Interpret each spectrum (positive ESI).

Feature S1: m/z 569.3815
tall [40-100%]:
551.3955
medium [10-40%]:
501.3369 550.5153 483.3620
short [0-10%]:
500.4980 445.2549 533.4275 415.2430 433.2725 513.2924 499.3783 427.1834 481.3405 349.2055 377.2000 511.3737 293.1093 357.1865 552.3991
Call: The ion is C35H53O6+. A better scan would help confirm this. Some main peaks are unassigned, so the spectrum may be mixed. Retention 6.7 min.

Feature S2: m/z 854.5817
tall [40-100%]:
133.0856 [C6H13O3+] 291.2312 [C19H31O2+] 247.2052 [C17H27O+]
medium [10-40%]:
177.1118 [C8H17O4+] 121.0644 [C8H9O+] 147.0800 [C10H11O+] 165.0907 [C10H13O2+] 131.0700 [C6H11O3+]
short [0-10%]:
273.2206 [C19H29O+] 149.0957 [C10H13O+] 175.0961 [C8H15O4+] 163.1113 [C11H15O+] 191.1059 [C12H15O2+] 193.1222 [C12H17O2+] 289.2526 [C20H33O+] 209.1170 [C12H17O3+] 117.0909 135.0799 211.1328 261.2214 167.1063
Call: Tentatively CCCCCCCCCc1ccc(OCCOCCOCCOCCOCCOCCOCCOCCOCCOCCOCCOCCOCCOCCO)cc1 or a related isomer (C43H80O15, [M+NH4]+). Class: Phenol ethers. Confidence 0.52. Retention 6.3 min.
Ranked candidates for C43H80O15 [M+NH4]+: 0.23 CCCCCCCCCc1ccc(OCCOCCOCCOCCOCCOCCOCCOCCOCCOCCOCCOCCOCCOCCO)cc1 | 0.04 CCC(C)CCC(CC)c1ccc(OCCOCCOCCOCCOCCOCCOCCOCCOCCOCCOCCOCCOCCOCCO)cc1 | 0.03 CCCCCCC(C)(C)c1ccc(OCCOCCOCCOCCOCCOCCOCCOCCOCCOCCOCCOCCOCCOCCO)cc1 | 0.70 not listed

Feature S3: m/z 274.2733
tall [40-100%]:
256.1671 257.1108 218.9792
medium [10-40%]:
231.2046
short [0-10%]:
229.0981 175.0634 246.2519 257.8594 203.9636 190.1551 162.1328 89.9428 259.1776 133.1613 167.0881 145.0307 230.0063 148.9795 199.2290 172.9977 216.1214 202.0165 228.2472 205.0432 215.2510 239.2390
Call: Ion formula probably C16H36NO2+. Some main peaks are unassigned, so the spectrum may be mixed. Retention 6.6 min.

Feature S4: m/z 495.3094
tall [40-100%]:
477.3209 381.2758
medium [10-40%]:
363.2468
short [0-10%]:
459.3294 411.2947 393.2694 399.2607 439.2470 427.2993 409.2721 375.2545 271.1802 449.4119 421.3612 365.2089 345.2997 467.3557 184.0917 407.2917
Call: The ion is C31H43O5+. This ion alone may not settle the call. Some main peaks are unassigned, so the spectrum may be mixed. Retention 6.4 min.

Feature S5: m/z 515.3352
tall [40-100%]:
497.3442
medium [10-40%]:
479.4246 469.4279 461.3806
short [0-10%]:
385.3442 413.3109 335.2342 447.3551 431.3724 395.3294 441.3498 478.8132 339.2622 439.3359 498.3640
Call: The ion is C31H47O6+. A better scan would help confirm this. Some main peaks are unassigned, so the spectrum may be mixed. Retention 6.7 min.

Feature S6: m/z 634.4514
tall [40-100%]:
133.0857 [C6H13O3+] 291.2313 [C19H31O2+] 247.2053 [C17H27O+]
medium [10-40%]:
165.0907 [C10H13O2+] 177.1118 [C8H17O4+] 121.0645 [C8H9O+] 209.1168 [C12H17O3+] 147.0801 [C10H11O+]
short [0-10%]:
149.0957 [C10H13O+] 273.2209 [C19H29O+] 131.0700 [C6H11O3+] 191.1063 [C12H15O2+] 163.1114 [C11H15O+] 335.2577 [C21H35O3+] 290.2690 221.1377 193.1222 289.2522 175.0965 211.1332 167.1064 491.2857 135.0803 317.2469 235.1324
Call: [M+NH4]+ of C33H60O10; best candidate, uncertain: Nonoxynol-9, CCCCCCCCCc1ccc(OCCOCCOCCOCCOCCOCCOCCOCCOCCO)cc1. Class: Phenol ethers. Confidence 0.52. Retention 6.6 min.
Ranked candidates for C33H60O10 [M+NH4]+: 0.52 Nonoxynol-9, CCCCCCCCCc1ccc(OCCOCCOCCOCCOCCOCCOCCOCCOCCO)cc1 | 0.07 CCC(C)CCC(CC)c1ccc(OCCOCCOCCOCCOCCOCCOCCOCCOCCO)cc1 | 0.06 CCC(C)CC(C)(CC)c1ccc(OCCOCCOCCOCCOCCOCCOCCOCCOCCO)cc1 | 0.05 CCCCCCC(C)(C)c1ccc(OCCOCCOCCOCCOCCOCCOCCOCCOCCO)cc1 | 0.30 not listed

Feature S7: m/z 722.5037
tall [40-100%]:
133.0857 [C6H13O3+] 291.2312 [C19H31O2+] 247.2052 [C17H27O+]
medium [10-40%]:
177.1118 [C8H17O4+] 165.0906 [C10H13O2+] 121.0644 [C8H9O+] 147.0802 [C10H11O+]
short [0-10%]:
131.0699 [C6H11O3+] 273.2207 [C19H29O+] 149.0956 [C10H13O+] 209.1168 [C12H17O3+] 175.0962 [C8H15O4+] 191.1062 [C12H15O2+] 163.1114 [C11H15O+] 289.2520 [C20H33O+] 193.1219 335.2568 221.1381 117.0905 211.1324 167.1062 317.2462 126.1273 245.1893 722.5104 [C37H72NO12+ precursor] 135.0798 235.1326 261.2206
Call: Tentatively CCCCCCCCCc1ccc(OCCOCCOCCOCCOCCOCCOCCOCCOCCOCCOCCO)cc1 or a related isomer (C37H68O12, [M+NH4]+). Class: Phenol ethers. Confidence 0.53. Retention 6.5 min.
Ranked candidates for C37H68O12 [M+NH4]+: 0.39 CCCCCCCCCc1ccc(OCCOCCOCCOCCOCCOCCOCCOCCOCCOCCOCCO)cc1 | 0.05 CCCCCCC(C)(C)c1ccc(OCCOCCOCCOCCOCCOCCOCCOCCOCCOCCOCCO)cc1 | 0.05 CCC(C)CCC(CC)c1ccc(OCCOCCOCCOCCOCCOCCOCCOCCOCCOCCOCCO)cc1 | 0.04 CCCCCC(C)(CC)c1ccc(OCCOCCOCCOCCOCCOCCOCCOCCOCCOCCOCCO)cc1 | 0.47 not listed

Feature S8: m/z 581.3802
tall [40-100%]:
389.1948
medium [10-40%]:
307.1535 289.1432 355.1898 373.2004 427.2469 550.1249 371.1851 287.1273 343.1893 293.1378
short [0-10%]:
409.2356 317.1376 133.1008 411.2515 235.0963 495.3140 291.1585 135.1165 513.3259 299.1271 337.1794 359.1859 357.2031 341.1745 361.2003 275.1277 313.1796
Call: By mass alone: 135.1165 C10H15+, 133.1008 C10H13+. Candidate ion formulas, none certain: C36H53O6+ 0.17. Retention 6.7 min.

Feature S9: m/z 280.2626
tall [40-100%]:
280.2629 [C18H34NO+ precursor] 263.2367 [C18H31O+ loss of NH3] 245.2262 [C18H29+ loss of H2O + NH3]
medium [10-40%]:
109.1009 [C8H13+ loss of C10H21NO] 95.0851 [C7H11+ loss of C11H23NO] 123.1167 [C9H15+ loss of C9H19NO] 149.1324 [C11H17+ loss of C7H17NO]
short [0-10%]:
161.1324 165.1637 [C12H21+ loss of C6H13NO] 147.1168 [C11H15+ loss of C7H19NO] 179.1792 [C13H23+ loss of C5H11NO] 163.1481 [C12H19+ loss of C6H15NO] 135.1167 [C10H15+ loss of C8H19NO] 114.0911 [C6H12NO+ loss of C12H22] 121.1010 [C9H13+ loss of C9H21NO] 133.1010 [C10H13+ loss of C8H21NO] 137.1324 [C10H17+ loss of C8H17NO] 128.1069 [C7H14NO+ loss of C11H20] 175.1482 97.1007 [C7H13+ loss of C11H21NO] 151.1480 [C11H19+ loss of C7H15NO] 189.1635 142.1225 [C8H16NO+ loss of C10H18] 221.2263 [C16H29+ loss of C2H5NO] 156.1382 [C9H18NO+ loss of C9H16] 119.0854 [C9H11+ loss of C9H23NO] 100.0754 [C5H10NO+ loss of C13H24] 184.1693 [C11H22NO+ loss of C7H12]
Call: Tentatively the lipid FA 18:2 amide (C18H33NO, [M+H]+). Confidence 0.69. Retention 6.4 min.

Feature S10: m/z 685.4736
tall [40-100%]:
210.1485 [C12H20NO2+] 228.1590 [C12H22NO3+] 196.1330 [C11H18NO2+]
medium [10-40%]:
541.3478 [C28H49N2O8+ loss of C7H16N2O] 214.1435 [C11H20NO3+] 441.2950 [C23H41N2O6+] 555.3632 [C29H51N2O8+ loss of C6H14N2O] 328.2113 [C17H30NO5+]
short [0-10%]:
200.1642 [C11H22NO2+] 668.4480 [C35H62N3O9+ loss of NH3] 314.1958 [C16H28NO5+] 455.3109 [C24H43N2O6+] 100.1116 [C6H14N+] 428.2640 414.2479 186.1486
Call: Likely formula C35H61N3O9 ([M+NH4]+, ion C35H65N4O9+). Confidence 0.98. Retention 6.7 min.
Ranked candidates for C35H61N3O9 [M+NH4]+: 0.10 Enniatin A1, CCC(C)C1C(=O)OC(C(C)C)C(=O)N(C)C(C(C)CC)C(=O)OC(C(C)C)C(=O)N(C)C(C(C)C)C(=O)OC(C(C)C)C(=O)N1C | 0.03 CCC(C)C1C(=O)OC(C(C)C)C(=O)N(C)C(CC(C)C)C(=O)OC(C(C)C)C(=O)N(C)C(C(C)C)C(=O)OC(C(C)C)C(=O)N1C | 0.87 not listed

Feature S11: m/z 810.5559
tall [40-100%]:
133.0856 [C6H13O3+] 291.2312 [C19H31O2+] 247.2051 [C17H27O+]
medium [10-40%]:
177.1117 [C8H17O4+] 147.0801 [C10H11O+] 121.0644 [C8H9O+] 165.0907 [C10H13O2+] 131.0700 [C6H11O3+]
short [0-10%]:
149.0958 [C10H13O+] 273.2209 [C19H29O+] 175.0962 [C8H15O4+] 163.1113 [C11H15O+] 209.1167 [C12H17O3+] 191.1063 [C12H15O2+] 193.1217 [C12H17O2+] 289.2521 [C20H33O+] 117.0908 135.0804 211.1320 221.1393 167.1064 317.2450 261.2213
Call: Tentatively CCCCCCCCCc1ccc(OCCOCCOCCOCCOCCOCCOCCOCCOCCOCCOCCOCCOCCO)cc1 or a related isomer (C41H76O14, [M+NH4]+). Confidence 0.53. Retention 6.3 min.
Ranked candidates for C41H76O14 [M+NH4]+: 0.38 CCCCCCCCCc1ccc(OCCOCCOCCOCCOCCOCCOCCOCCOCCOCCOCCOCCOCCO)cc1 | 0.06 CCC(C)CCC(CC)c1ccc(OCCOCCOCCOCCOCCOCCOCCOCCOCCOCCOCCOCCOCCO)cc1 | 0.05 CCCCCCC(C)(C)c1ccc(OCCOCCOCCOCCOCCOCCOCCOCCOCCOCCOCCOCCOCCO)cc1 | 0.04 CCCCCC(C)(CC)c1ccc(OCCOCCOCCOCCOCCOCCOCCOCCOCCOCCOCCOCCOCCO)cc1 | 0.47 not listed

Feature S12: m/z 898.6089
tall [40-100%]:
133.0856 [C6H13O3+] 247.2052 [C17H27O+] 291.2312 [C19H31O2+]
medium [10-40%]:
177.1117 [C8H17O4+] 147.0802 [C10H11O+] 121.0645 [C8H9O+] 165.0906 [C10H13O2+] 131.0699 [C6H11O3+]
short [0-10%]:
149.0957 [C10H13O+] 273.2206 [C19H29O+] 175.0959 [C8H15O4+] 193.1220 [C12H17O2+] 117.0906 [C6H13O2+] 289.2522 [C20H33O+] 163.1117 [C11H15O+] 191.1063 [C12H15O2+] 209.1165 [C12H17O3+] 135.0804 261.2215 211.1327 167.1067 245.1899 898.6023 [C45H88NO16+ precursor]
Call: Tentatively CCCCCCCCCc1ccc(OCCOCCOCCOCCOCCOCCOCCOCCOCCOCCOCCOCCOCCOCCOCCO)cc1 or a related isomer (C45H84O16, [M+NH4]+). Confidence 0.52. Retention 6.3 min.
Ranked candidates for C45H84O16 [M+NH4]+: 0.25 CCCCCCCCCc1ccc(OCCOCCOCCOCCOCCOCCOCCOCCOCCOCCOCCOCCOCCOCCOCCO)cc1 | 0.04 CCCCCC(C)(CC)c1ccc(OCCOCCOCCOCCOCCOCCOCCOCCOCCOCCOCCOCCOCCOCCOCCO)cc1 | 0.71 not listed

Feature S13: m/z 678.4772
tall [40-100%]:
133.0857 [C6H13O3+] 291.2312 [C19H31O2+] 247.2052 [C17H27O+] 353.2790
medium [10-40%]:
165.0907 [C10H13O2+] 177.1118 [C8H17O4+] 121.0644 [C8H9O+] 254.2111 [C15H28NO2+] 147.0801 [C10H11O+] 466.3632 [C28H50O5+•]
short [0-10%]:
213.1592 131.0700 [C6H11O3+] 273.2206 [C19H29O+] 149.0957 [C10H13O+] 209.1167 [C12H17O3+] 163.1116 [C11H15O+] 185.1646 175.0960 [C8H15O4+] 191.1064 [C12H15O2+] 193.1220 [C12H17O2+] 335.2584 135.0800 289.2519 226.2164 167.1065 312.2282 221.1378 211.1326
Call: Tentatively CCCCCCCCCc1ccc(OCCOCCOCCOCCOCCOCCOCCOCCOCCOCCO)cc1 or a related isomer (C35H64O11, [M+NH4]+). Confidence 0.52. Retention 6.5 min.
Ranked candidates for C35H64O11 [M+NH4]+: 0.34 CCCCCCCCCc1ccc(OCCOCCOCCOCCOCCOCCOCCOCCOCCOCCO)cc1 | 0.06 CC(C)CC(C)CC(C)c1ccc(OCCOCCOCCOCCOCCOCCOCCOCCOCCOCCO)cc1 | 0.06 CCC(C)CCC(CC)c1ccc(OCCOCCOCCOCCOCCOCCOCCOCCOCCOCCO)cc1 | 0.04 CCCCCCC(C)(C)c1ccc(OCCOCCOCCOCCOCCOCCOCCOCCOCCOCCO)cc1 | 0.03 CC(C)CCCCCCc1ccc(OCCOCCOCCOCCOCCOCCOCCOCCOCCOCCO)cc1 | 0.47 not listed

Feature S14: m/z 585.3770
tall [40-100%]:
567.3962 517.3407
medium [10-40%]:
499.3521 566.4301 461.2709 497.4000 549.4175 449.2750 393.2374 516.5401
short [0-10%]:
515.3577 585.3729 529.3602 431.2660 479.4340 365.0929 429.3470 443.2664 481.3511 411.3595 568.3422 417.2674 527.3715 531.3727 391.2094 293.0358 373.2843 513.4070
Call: The ion is C35H53O7+. A better scan would help confirm this. Some main peaks are unassigned, so the spectrum may be mixed. Retention 6.7 min.

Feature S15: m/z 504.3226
tall [40-100%]:
375.1711 [C21H28O4P+ loss of C8H19N] 431.2335 [C25H36O4P+ loss of C4H11N]
medium [10-40%]:
179.0339 487.2935
short [0-10%]:
290.2716 299.0917 300.0959 319.1082 [C17H20O4P+ loss of C12H27N] 434.4213 486.3979 216.2396 232.2916 179.0732 333.1566 296.8777 137.1308 194.1276
Call: Ion formula probably C29H47NO4P+. Confidence 0.59. Retention 6.5 min.
Ranked candidates for C29H43O4P [M+NH4]+: 0.47 CC(C)(C)c1cc2c(c(C(C)(C)C)c1)OP(=O)(O)Oc1c(cc(C(C)(C)C)cc1C(C)(C)C)C2 | 0.53 not listed

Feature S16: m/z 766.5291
tall [40-100%]:
133.0857 [C6H13O3+] 291.2313 [C19H31O2+] 247.2053 [C17H27O+]
medium [10-40%]:
177.1119 [C8H17O4+] 165.0907 [C10H13O2+] 121.0645 [C8H9O+] 147.0802 [C10H11O+] 131.0701 [C6H11O3+]
short [0-10%]:
273.2207 [C19H29O+] 149.0957 [C10H13O+] 209.1170 [C12H17O3+] 375.1713 191.1064 [C12H15O2+] 175.0962 [C8H15O4+] 193.1217 [C12H17O2+] 289.2521 [C20H33O+] 163.1114 [C11H15O+] 117.0906 335.2575 167.1061 211.1327 431.2334 317.2470 221.1393 135.0804
Call: Tentatively CCCCCCCCCc1ccc(OCCOCCOCCOCCOCCOCCOCCOCCOCCOCCOCCOCCO)cc1 or a related isomer (C39H72O13, [M+NH4]+). Class: Phenol ethers. Confidence 0.53. Retention 6.4 min.
Ranked candidates for C39H72O13 [M+NH4]+: 0.36 CCCCCCCCCc1ccc(OCCOCCOCCOCCOCCOCCOCCOCCOCCOCCOCCOCCO)cc1 | 0.04 CCC(C)CCC(CC)c1ccc(OCCOCCOCCOCCOCCOCCOCCOCCOCCOCCOCCOCCO)cc1 | 0.03 CCCCCCC(C)(C)c1ccc(OCCOCCOCCOCCOCCOCCOCCOCCOCCOCCOCCOCCO)cc1 | 0.57 not listed

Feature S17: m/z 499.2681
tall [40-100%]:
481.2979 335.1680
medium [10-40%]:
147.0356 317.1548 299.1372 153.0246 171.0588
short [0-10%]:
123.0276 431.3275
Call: Ion formula probably C29H39O7+. A better scan would help confirm this. Some main peaks are unassigned, so the spectrum may be mixed. Retention 6.4 min.

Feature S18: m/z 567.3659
tall [40-100%]:
293.1378 [C16H21O5+] 275.1273 [C16H19O4+] 413.2310 [C25H33O5+ loss of C10H18O]
medium [10-40%]:
499.3044 [C30H43O6+ loss of C5H8] 395.2207 [C25H31O4+ loss of C10H20O2] 355.1896 [C22H27O4+] 567.3691 [C35H51O6+ precursor] 359.1843 [C21H27O5+] 277.1426 [C16H21O4+] 481.2930 [C30H41O5+ loss of C5H10O] 375.1794 [C21H27O6+ loss of C14H24] 341.1736 [C21H25O4+] 337.1795 [C22H25O3+] 133.1009 [C10H13+] 221.0807 [C12H13O4+] 357.1715 425.2310 [C26H33O5+ loss of C9H18O] 373.1995 [C22H29O5+ loss of C13H22O] 463.2835 [C30H39O4+ loss of C5H12O2] 323.2332 407.2212 [C26H31O4+ loss of C9H20O2] 151.1116 [C10H15O+] 343.1902 [C21H27O4+] 347.1854 [C20H27O5+] 431.2422 [C25H35O6+ loss of C10H16] 411.2514 [C26H35O4+ loss of C9H16O2] 135.1167 [C10H15+] 329.1744 [C20H25O4+]
Call: Likely formula C35H50O6 ([M+H]+, ion C35H51O6+). Confidence 0.81. Retention 6.5 min.

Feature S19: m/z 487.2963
tall [40-100%]:
375.1709 [C21H28O4P+ loss of C8H16]
medium [10-40%]:
319.1085 [C17H20O4P+ loss of C12H24] 431.2336 [C25H36O4P+ loss of C4H8]
Call: [M+H]+ of C29H43O4P; best candidate, uncertain: CC(C)(C)c1cc2c(c(C(C)(C)C)c1)OP(=O)(O)Oc1c(cc(C(C)(C)C)cc1C(C)(C)C)C2. Class: Organic phosphoric acids and derivatives. Confidence 0.53. Retention 6.3 min.
Ranked candidates for C29H43O4P [M+H]+: 0.53 CC(C)(C)c1cc2c(c(C(C)(C)C)c1)OP(=O)(O)Oc1c(cc(C(C)(C)C)cc1C(C)(C)C)C2 | 0.04 CC(C)(C)c1ccc2c(C(C)(C)C)c1Cc1c(C(C)(C)C)ccc(c1C(C)(C)C)OP(=O)(O)O2 | 0.04 COP1(=O)Oc2c(cc(C(C)(C)C)cc2C(C)(C)C)-c2cc(C(C)(C)C)cc(C(C)(C)C)c2O1 | 0.04 CC(C)(C)c1cc2c(c(C(C)(C)C)c1)Cc1c(cc(C(C)(C)C)cc1C(C)(C)C)OP(=O)(O)O2 | 0.35 not listed

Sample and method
Source given for the study: soil microbial community
Mass spectrometer: LTQ Orbitrap Velos Pro
Study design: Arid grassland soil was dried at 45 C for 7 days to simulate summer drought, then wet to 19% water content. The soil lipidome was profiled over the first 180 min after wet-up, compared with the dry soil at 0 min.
Run details: material: arid grassland soil; time: 20 min after wet-up; method: LC-MS/MS positive mode, reversed-phase lipidomics; treatment: rewetting with water to 19% gravimetric water
Project: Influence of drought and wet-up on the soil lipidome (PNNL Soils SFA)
